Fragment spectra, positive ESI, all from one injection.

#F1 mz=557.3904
{"MZ": [557.3899, 540.3978, 539.4340, 539.4133, 539.3634, 521.4611, 521.4160, 515.2900, 497.3484, 497.2810, 455.3402, 437.3301, 437.2864, 436.3237, 337.2078, 317.2479, 305.2473, 291.2375, 269.1011, 129.0684, 126.0336, 122.0704], "intensity": [100, 2, 7, 1, 1, 3, 1, 1, 2, 5, 1, 4, 2, 19, 3, 1, 1, 1, 1, 1, 2, 29], "assignment": ["C32H53N4O2S+ precursor", "", "", "", "", "", "", "", "", "", "", "C24H45N4OS+", "C29H41OS+", "C26H46NO2S+", "C19H31NO2S+•", "", "", "", "C14H13N4O2+", "", "", "C6H8N3+"]}
Annotation: Likely formula C32H53N4O2S ([M]+, ion C32H53N4O2S+). Observed at 197 s.
Candidates for C32H53N4O2S [M]+, with the chance of each: CCCCCCCCC=CCCCCCCCCCC(=O)OCCc1sc[n+](Cc2cnc(C)nc2N)c1C (in silico) 0.12; CCCCCCCCC=CCCCCCCCCCC(=O)Nc1nc(C)ncc1C[n+]1csc(CCO)c1C (in silico) 0.08; none of these 0.80

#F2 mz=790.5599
{"MZ": [790.5593, 788.0111, 772.5492, 690.4688, 650.4380, 184.0728], "intensity": [100, 1, 16, 1, 1, 19], "assignment": ["C42H81NO10P+ precursor", "", "C42H79NO9P+ (H2O lost)", "C36H69NO9P+", "C33H65NO9P+", "C5H15NO4P+"]}
Annotation: Tentative composition C42H81NO10P+. Observed at 216 s.

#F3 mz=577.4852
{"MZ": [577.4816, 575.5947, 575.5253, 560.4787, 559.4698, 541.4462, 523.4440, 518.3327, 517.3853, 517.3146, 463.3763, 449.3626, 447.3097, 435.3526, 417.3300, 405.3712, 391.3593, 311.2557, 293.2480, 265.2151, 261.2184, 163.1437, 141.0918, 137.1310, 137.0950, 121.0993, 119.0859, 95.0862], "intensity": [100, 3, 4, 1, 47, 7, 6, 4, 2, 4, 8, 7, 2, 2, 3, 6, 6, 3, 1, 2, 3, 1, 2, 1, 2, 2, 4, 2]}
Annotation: Fragments with one fitting formula: 119.0859 C9H11+. Candidate ion formulas, none certain: C36H65O5+ (score 0.18, explains 48%). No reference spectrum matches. Observed at 203 s.

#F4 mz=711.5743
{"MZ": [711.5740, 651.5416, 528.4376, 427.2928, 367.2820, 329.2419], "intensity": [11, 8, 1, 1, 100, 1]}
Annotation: Likely the lipid MG 17:0 (C20H40O4, [2M+Na]+). This ion alone may not settle the call. Observed at 193 s.

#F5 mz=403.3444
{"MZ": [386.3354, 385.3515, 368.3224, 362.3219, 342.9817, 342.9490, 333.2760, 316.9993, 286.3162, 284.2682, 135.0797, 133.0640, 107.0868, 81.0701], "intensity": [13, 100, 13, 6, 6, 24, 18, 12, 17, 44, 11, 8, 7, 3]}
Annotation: Tentative composition C23H47O5+. A better scan would help confirm this. Observed at 212 s.

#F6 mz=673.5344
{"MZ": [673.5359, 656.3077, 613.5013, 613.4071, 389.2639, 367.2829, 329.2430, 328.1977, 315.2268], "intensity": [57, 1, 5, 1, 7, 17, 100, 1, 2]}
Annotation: Candidate ion formulas, none certain: C37H73N2O8+ (score 0.11, explains 90%). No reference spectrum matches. Observed at 192 s.

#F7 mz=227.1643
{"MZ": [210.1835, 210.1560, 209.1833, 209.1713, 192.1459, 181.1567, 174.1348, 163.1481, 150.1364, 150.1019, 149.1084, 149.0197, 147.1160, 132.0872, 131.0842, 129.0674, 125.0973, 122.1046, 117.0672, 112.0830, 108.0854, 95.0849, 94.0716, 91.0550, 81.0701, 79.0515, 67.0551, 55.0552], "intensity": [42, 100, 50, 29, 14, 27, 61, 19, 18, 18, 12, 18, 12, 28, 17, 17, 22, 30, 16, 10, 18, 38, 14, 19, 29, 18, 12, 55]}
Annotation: Tentative composition C13H23O3+. Observed at 201 s.

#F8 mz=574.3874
{"MZ": [574.3845, 557.4584, 556.4531, 556.4265, 539.4438, 521.4302, 515.3104, 514.2649, 489.2028, 471.2868, 460.3535, 385.2535, 369.3371, 279.2343, 279.1567, 277.2147, 205.0849, 149.0224, 146.9797, 121.0990, 104.1075, 95.0858, 86.0957, 81.0688], "intensity": [100, 12, 1, 1, 4, 3, 44, 1, 4, 1, 1, 1, 2, 3, 4, 4, 3, 2, 2, 1, 5, 1, 1, 1], "assignment": ["C28H58NNaO7P+ precursor", "", "", "", "", "", "C25H49NaO7P+ (C3H9N lost)", "", "", "", "", "", "", "", "", "", "C12H13O3+", "C8H5O3+", "", "", "C5H14NO+", "", "", ""]}
Annotation: Likely formula C28H58NO7P ([M+Na]+, ion C28H58NNaO7P+). Likely class: Glycerophospholipids. Observed at 203 s.

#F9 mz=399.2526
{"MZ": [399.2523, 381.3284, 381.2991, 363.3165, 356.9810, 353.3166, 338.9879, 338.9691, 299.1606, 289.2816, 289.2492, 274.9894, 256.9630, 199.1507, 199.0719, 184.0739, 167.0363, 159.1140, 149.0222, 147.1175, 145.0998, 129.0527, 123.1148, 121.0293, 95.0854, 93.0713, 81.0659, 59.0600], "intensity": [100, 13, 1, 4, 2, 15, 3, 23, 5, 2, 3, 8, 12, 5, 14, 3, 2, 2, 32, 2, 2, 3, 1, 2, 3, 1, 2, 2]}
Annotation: Tentative composition C18H40O7P+. The call may need more than this one scan. Observed at 212 s.

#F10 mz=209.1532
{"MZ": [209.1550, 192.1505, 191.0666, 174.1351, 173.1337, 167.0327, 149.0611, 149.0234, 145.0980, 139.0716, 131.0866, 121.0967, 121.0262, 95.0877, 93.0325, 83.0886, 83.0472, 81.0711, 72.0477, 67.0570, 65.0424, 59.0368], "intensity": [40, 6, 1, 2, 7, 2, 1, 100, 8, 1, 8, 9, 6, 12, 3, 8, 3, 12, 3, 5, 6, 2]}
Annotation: Tentative composition C13H21O2+. This ion alone may not settle the call. Much of the strong signal is not assigned to this ion. Observed at 198 s.

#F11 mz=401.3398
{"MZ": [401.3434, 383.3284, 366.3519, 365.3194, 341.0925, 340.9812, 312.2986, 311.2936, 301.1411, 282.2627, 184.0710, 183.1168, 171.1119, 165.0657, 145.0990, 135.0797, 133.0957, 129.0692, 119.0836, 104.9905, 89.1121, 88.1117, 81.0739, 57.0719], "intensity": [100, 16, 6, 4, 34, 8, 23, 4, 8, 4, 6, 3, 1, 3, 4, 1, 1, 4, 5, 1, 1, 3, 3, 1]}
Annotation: The ion is C27H45O2+. A better scan would help confirm this. Observed at 212 s.

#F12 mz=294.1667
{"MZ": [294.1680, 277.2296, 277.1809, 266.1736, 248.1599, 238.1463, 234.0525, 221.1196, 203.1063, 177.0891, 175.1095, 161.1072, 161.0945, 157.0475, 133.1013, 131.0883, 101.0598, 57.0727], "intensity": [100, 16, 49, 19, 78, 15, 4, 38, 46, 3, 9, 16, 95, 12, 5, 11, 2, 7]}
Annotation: Neutral losses: CH2O2 to 248.1599. No formula scored well. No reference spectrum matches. Observed at 202 s.

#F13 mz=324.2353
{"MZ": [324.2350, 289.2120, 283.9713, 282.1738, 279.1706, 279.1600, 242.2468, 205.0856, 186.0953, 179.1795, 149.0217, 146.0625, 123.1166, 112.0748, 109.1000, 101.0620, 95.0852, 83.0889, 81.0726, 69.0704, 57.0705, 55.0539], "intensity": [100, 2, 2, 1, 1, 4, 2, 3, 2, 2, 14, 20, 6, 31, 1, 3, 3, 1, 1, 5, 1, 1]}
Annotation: Fragments with one fitting formula: 123.1166 C9H15+, 95.0852 C7H11+, 69.0704 C5H9+. No formula scored well. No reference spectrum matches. Observed at 211 s.

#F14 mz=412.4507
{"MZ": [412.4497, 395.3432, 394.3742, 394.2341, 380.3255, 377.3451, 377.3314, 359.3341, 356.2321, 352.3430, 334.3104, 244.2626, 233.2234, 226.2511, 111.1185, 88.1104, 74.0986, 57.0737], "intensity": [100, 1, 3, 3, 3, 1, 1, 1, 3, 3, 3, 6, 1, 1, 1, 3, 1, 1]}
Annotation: Tentative composition C27H58NO+. Observed at 212 s.

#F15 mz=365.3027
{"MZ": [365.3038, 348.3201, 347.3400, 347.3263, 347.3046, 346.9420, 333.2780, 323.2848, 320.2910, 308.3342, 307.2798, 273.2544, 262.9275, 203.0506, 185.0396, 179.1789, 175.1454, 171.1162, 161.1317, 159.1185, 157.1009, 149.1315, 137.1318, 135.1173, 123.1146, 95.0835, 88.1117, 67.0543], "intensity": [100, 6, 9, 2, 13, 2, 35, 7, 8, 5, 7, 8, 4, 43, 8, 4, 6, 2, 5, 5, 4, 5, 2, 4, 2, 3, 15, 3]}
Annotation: Fragments with one fitting formula: 161.1317 C12H17+, 157.1009 C12H13+, 149.1315 C11H17+, 135.1173 C10H15+, 88.1117 C5H14N+, 67.0543 C5H7+. No formula scored well. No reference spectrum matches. Observed at 210 s.

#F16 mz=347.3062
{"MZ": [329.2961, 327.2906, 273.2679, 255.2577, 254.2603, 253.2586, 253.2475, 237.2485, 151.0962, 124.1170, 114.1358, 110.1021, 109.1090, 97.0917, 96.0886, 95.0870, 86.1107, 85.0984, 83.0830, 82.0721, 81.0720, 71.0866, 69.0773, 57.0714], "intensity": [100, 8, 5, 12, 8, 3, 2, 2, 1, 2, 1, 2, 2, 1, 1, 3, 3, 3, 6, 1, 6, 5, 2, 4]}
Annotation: Tentative composition C20H41O4+. The selected precursor is its M+2 isotope peak. Observed at 191 s.

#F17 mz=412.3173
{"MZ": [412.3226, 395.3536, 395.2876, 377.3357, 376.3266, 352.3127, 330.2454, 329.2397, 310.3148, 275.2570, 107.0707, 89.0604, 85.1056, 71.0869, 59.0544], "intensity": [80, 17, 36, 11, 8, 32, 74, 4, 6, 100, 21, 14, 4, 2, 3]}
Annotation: Fragments with one fitting formula: 107.0707 C4H11O3+, 89.0604 C4H9O2+. No formula scored well. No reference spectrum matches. Observed at 187 s.

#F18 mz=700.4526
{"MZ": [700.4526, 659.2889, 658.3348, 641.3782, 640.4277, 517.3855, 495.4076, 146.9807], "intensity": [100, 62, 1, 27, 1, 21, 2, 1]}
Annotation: Tentative composition C35H68NNaO9P+. Observed at 192 s.

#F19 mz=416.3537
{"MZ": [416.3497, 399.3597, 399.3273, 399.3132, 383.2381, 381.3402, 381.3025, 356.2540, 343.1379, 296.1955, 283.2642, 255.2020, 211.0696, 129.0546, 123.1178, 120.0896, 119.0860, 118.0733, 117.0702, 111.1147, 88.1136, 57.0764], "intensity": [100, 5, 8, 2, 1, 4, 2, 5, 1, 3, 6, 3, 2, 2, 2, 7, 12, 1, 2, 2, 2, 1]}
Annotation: Neutral losses: NH3 to 399.3273. Fragments with one fitting formula: 129.0546 C6H9O3+, 119.0860 C9H11+, 117.0702 C9H9+. No formula scored well. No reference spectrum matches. Observed at 202 s.

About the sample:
Species: Homo sapiens
Sample metadata: treatment: oleic acid; time: 24 h; material: cells; strain: Huh7 Lok cell line; method: QTOF positive mode; dose: 200 uM; genotype: GCKR wild type overexpression; medium: delipidated serum DMEM
Study: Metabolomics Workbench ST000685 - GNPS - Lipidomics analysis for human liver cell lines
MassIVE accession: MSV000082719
